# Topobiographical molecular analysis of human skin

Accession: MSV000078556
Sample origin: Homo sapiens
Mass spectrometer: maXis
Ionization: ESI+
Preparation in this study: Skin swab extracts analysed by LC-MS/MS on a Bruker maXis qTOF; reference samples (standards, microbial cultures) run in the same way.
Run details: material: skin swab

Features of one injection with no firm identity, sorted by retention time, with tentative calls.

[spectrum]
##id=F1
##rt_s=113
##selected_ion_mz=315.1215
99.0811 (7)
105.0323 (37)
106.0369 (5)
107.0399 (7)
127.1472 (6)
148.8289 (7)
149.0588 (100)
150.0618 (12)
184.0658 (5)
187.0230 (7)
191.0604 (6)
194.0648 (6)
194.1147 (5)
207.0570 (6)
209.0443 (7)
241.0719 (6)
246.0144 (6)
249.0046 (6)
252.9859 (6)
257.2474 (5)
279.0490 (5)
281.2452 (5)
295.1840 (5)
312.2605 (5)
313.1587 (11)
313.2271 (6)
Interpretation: [M+H]+ of C18H18O5; best candidate, uncertain: Diethylene glycol dibenzoate, O=C(OCCOCCOC(=O)c1ccccc1)c1ccccc1. This scan alone may not settle the call. (p = 0.59).
Possible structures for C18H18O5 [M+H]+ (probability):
59% Diethylene glycol dibenzoate, O=C(OCCOCCOC(=O)c1ccccc1)c1ccccc1
41% other

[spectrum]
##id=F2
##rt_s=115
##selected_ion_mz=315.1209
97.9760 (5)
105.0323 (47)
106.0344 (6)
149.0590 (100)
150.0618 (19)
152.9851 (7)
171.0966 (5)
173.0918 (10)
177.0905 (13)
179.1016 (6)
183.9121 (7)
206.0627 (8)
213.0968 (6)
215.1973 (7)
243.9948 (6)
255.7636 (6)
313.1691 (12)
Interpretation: [M+H]+ of C18H18O5; best candidate, uncertain: Diethylene glycol dibenzoate, O=C(OCCOCCOC(=O)c1ccccc1)c1ccccc1. This scan alone may not settle the call. (p = 0.70).
Possible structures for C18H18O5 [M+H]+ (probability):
70% Diethylene glycol dibenzoate, O=C(OCCOCCOC(=O)c1ccccc1)c1ccccc1
30% other

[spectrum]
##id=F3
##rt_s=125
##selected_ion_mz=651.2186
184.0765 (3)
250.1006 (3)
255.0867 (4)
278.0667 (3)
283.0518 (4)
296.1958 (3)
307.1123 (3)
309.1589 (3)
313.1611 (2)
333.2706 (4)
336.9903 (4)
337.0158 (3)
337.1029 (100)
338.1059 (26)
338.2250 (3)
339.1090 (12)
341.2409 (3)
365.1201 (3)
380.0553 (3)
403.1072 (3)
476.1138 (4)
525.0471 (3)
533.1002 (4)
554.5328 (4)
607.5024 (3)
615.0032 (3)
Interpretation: Ion formula probably C36H36NaO10+. This scan alone may not settle the call. (p = 0.81)

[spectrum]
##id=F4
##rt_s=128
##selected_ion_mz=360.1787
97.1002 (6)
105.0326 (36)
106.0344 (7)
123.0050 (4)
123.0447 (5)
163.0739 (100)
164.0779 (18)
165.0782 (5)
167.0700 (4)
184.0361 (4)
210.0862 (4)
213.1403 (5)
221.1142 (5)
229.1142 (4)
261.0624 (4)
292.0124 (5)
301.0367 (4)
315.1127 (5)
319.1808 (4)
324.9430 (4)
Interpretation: [M+NH4]+ of C20H22O5; probably Di(propylene glycol) dibenzoate, CC(COCC(C)OC(=O)c1ccccc1)OC(=O)c1ccccc1 or a near isomer. Likely class: Benzene and substituted derivatives. (p = 0.80).
Possible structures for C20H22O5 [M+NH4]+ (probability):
30% Di(propylene glycol) dibenzoate, CC(COCC(C)OC(=O)c1ccccc1)OC(=O)c1ccccc1
14% 2-(2-benzoyloxypropoxy)propyl benzoate, CC(COC(=O)c1ccccc1)OCC(C)OC(=O)c1ccccc1
6% 2-(1-benzoyloxypropan-2-yloxy)propyl benzoate, CC(COC(=O)c1ccccc1)OC(C)COC(=O)c1ccccc1
4% 3-(3-benzoyloxypropoxy)propyl benzoate, O=C(OCCCOCCCOC(=O)c1ccccc1)c1ccccc1
46% other

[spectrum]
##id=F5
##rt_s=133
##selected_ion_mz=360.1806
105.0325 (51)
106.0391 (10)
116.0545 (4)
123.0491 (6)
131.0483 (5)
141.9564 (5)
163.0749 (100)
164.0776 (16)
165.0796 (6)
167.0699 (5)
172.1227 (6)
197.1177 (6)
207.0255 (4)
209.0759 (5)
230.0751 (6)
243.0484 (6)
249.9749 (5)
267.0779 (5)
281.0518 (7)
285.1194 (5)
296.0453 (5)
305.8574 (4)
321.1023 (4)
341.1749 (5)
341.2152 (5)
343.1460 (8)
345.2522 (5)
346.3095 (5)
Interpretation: [M+NH4]+ of C20H22O5; probably Di(propylene glycol) dibenzoate, CC(COCC(C)OC(=O)c1ccccc1)OC(=O)c1ccccc1 or a near isomer. Likely class: Benzene and substituted derivatives. (p = 0.78).
Possible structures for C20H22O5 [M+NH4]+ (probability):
30% Di(propylene glycol) dibenzoate, CC(COCC(C)OC(=O)c1ccccc1)OC(=O)c1ccccc1
14% 2-(2-benzoyloxypropoxy)propyl benzoate, CC(COC(=O)c1ccccc1)OCC(C)OC(=O)c1ccccc1
6% 2-(1-benzoyloxypropan-2-yloxy)propyl benzoate, CC(COC(=O)c1ccccc1)OC(C)COC(=O)c1ccccc1
4% 3-(3-benzoyloxypropoxy)propyl benzoate, O=C(OCCCOCCCOC(=O)c1ccccc1)c1ccccc1
46% other

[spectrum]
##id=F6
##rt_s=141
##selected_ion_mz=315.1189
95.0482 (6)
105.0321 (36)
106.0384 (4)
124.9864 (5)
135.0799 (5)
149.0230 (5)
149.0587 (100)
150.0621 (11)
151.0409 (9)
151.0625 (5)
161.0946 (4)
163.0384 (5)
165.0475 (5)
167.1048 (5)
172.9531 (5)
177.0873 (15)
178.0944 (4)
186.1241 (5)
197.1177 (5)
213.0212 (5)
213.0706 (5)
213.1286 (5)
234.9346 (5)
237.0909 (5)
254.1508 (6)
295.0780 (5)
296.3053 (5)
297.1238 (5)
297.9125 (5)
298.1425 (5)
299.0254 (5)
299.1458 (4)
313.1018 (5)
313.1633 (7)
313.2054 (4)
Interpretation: Likely Diethylene glycol dibenzoate, O=C(OCCOCCOC(=O)c1ccccc1)c1ccccc1 (C18H18O5, [M+H]+). Likely class: Benzene and substituted derivatives. (p = 0.82).
Possible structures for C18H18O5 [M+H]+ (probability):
82% Diethylene glycol dibenzoate, O=C(OCCOCCOC(=O)c1ccccc1)c1ccccc1
18% other

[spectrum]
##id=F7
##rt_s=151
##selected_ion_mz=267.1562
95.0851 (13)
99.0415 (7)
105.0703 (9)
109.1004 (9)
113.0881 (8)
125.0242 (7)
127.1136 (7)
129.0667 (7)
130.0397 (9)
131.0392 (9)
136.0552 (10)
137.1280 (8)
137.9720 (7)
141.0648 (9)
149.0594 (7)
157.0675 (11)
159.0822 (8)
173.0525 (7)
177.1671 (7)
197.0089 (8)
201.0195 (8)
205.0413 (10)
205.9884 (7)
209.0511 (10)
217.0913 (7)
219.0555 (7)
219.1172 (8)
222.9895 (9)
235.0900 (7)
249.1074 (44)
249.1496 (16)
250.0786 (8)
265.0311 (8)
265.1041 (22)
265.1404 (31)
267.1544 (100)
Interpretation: Ion formula probably C15H23O4+. This scan alone may not settle the call.

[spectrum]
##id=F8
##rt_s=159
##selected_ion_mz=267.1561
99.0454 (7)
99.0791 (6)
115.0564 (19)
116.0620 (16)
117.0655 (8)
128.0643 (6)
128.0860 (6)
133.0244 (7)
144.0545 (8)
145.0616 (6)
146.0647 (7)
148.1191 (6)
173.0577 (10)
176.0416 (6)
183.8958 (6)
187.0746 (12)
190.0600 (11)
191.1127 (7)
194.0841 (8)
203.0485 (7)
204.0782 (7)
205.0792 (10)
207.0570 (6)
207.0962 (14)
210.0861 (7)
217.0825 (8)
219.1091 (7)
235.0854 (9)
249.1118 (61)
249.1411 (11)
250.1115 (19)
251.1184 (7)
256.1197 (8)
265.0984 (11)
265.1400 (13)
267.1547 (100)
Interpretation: Ion formula probably C15H23O4+. This scan alone may not settle the call. Some main peaks are unassigned, so the spectrum may be mixed.

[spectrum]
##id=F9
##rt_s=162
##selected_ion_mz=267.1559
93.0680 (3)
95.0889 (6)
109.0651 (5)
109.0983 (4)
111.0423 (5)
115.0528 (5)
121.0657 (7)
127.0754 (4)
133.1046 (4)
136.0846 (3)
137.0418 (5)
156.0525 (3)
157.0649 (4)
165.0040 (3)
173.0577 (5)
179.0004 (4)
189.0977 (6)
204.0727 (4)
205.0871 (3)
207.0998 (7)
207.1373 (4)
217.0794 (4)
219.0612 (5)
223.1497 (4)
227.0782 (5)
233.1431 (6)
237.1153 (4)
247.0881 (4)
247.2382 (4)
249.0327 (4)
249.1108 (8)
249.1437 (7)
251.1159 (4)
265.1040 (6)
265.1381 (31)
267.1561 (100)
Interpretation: Mass differences fit H2O to 249.1437. Ion formula probably C15H23O4+. This scan alone may not settle the call.

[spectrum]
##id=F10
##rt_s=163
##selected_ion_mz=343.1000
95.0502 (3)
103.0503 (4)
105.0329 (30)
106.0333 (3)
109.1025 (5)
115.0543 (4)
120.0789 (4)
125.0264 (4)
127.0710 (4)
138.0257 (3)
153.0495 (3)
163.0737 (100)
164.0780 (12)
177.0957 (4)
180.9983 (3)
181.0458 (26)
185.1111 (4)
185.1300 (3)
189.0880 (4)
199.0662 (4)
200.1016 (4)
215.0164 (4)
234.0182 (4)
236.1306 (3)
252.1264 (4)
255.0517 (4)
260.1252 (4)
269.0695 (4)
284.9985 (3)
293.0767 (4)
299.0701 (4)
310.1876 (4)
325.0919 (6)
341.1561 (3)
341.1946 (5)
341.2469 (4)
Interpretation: Mass differences fit C6H10O5 to 181.0458. C15H19O9+; most likely C15H20O10 as [M+H-H2O]+. No structure assigned. This scan alone may not settle the call. (p = 0.75).
Possible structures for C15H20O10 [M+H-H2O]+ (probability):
24% COc1cc(C(=O)OCC2OC(O)C(O)C(O)C2O)cc(OC)c1O
7% Benzoic acid + 1O, 2MeO, O-Hex, COc1cc(C(=O)OC2OC(CO)C(O)C(O)C2O)cc(OC)c1O
4% COc1cc(C(=O)OC2C(O)OC(CO)C(O)C2O)cc(OC)c1O
3% COc1cc(C(=O)OC2C(O)C(O)OC(CO)C2O)cc(OC)c1O (in silico)
62% other

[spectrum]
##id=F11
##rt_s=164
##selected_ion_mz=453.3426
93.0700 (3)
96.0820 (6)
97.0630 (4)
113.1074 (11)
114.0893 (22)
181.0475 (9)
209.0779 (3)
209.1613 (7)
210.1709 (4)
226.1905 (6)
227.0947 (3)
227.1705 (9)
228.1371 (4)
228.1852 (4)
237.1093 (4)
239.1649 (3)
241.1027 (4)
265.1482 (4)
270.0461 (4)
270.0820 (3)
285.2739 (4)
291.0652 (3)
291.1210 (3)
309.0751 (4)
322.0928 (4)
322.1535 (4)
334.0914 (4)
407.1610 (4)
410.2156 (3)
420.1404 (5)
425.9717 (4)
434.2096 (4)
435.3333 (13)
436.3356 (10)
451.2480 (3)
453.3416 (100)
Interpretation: Mass differences fit H2O to 435.3333. Ion formula probably C24H45N4O4+. (p = 0.58)

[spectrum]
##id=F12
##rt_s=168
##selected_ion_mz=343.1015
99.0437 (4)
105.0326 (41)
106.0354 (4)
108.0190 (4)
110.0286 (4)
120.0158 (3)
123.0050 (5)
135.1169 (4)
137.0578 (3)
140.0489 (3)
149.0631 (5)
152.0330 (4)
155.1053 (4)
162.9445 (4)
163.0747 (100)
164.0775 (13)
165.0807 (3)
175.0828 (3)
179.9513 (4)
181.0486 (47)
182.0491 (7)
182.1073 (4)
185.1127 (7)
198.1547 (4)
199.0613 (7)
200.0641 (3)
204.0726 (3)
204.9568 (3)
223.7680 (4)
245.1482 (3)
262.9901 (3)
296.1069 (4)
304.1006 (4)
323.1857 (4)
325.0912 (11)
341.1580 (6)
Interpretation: Mass differences fit H2O to 325.0912, C6H10O5 to 181.0486. C15H19O9+; most likely C15H20O10 as [M+H-H2O]+. No structure assigned. This scan alone may not settle the call. (p = 0.86).
Possible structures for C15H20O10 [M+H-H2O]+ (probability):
42% COc1cc(C(=O)OCC2OC(O)C(O)C(O)C2O)cc(OC)c1O
8% Benzoic acid + 1O, 2MeO, O-Hex, COc1cc(C(=O)OC2OC(CO)C(O)C(O)C2O)cc(OC)c1O
4% COc1cc(C(=O)OC2C(O)OC(CO)C(O)C2O)cc(OC)c1O
3% COc1cc(C(=O)OCC(O)C(O)C(O)C(O)C=O)cc(OC)c1O (in silico)
43% other

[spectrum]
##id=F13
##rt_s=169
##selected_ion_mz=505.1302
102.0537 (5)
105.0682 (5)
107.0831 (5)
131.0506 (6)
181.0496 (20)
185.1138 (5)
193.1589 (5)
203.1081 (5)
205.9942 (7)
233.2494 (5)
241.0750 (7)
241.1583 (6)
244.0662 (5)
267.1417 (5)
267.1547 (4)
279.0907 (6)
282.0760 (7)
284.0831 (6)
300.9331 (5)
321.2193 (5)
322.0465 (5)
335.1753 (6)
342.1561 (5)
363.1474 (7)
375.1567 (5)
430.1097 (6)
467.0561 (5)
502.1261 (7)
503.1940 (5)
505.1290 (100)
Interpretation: Ion formula probably C22H26NaO12+. This ion alone may not settle the call.

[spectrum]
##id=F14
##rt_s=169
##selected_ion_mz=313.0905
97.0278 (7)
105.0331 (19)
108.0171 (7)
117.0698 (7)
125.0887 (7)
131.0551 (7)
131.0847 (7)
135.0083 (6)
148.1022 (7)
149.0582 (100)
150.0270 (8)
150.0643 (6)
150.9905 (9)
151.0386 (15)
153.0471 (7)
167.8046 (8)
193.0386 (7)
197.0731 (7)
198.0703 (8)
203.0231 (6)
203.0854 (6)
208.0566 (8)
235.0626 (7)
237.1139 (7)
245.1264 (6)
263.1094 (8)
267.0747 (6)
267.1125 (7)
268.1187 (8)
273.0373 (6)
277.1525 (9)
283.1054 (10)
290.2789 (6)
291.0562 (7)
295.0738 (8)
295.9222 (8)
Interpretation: Mass differences fit C6H10O5 to 151.0386. Ion formula probably C14H17O8+. This scan alone may not settle the call. (p = 0.78)

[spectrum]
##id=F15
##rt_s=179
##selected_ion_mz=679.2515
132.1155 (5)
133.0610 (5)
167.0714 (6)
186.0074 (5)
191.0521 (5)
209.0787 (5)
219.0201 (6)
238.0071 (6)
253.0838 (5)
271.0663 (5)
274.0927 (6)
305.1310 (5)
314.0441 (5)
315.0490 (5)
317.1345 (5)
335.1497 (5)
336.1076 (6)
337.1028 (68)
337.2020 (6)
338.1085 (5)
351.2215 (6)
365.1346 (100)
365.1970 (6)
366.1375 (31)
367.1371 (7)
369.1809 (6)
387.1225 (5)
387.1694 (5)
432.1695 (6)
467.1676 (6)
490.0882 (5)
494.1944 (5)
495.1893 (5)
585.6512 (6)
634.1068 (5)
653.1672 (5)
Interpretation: Ion formula probably C38H40NaO10+. This ion alone may not settle the call. (p = 0.82)

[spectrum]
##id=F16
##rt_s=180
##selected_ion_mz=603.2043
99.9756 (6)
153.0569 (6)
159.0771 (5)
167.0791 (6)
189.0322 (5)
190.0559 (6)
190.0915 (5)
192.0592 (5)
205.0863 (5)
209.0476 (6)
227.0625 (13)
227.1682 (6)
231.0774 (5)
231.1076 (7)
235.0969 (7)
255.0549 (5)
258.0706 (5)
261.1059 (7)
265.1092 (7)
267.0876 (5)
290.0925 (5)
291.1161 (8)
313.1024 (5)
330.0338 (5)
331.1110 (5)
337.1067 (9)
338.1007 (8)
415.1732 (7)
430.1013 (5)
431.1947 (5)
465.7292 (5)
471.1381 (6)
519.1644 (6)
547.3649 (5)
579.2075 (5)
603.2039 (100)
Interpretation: Ion formula probably C28H36NaO13+. This scan alone may not settle the call. (p = 0.67)
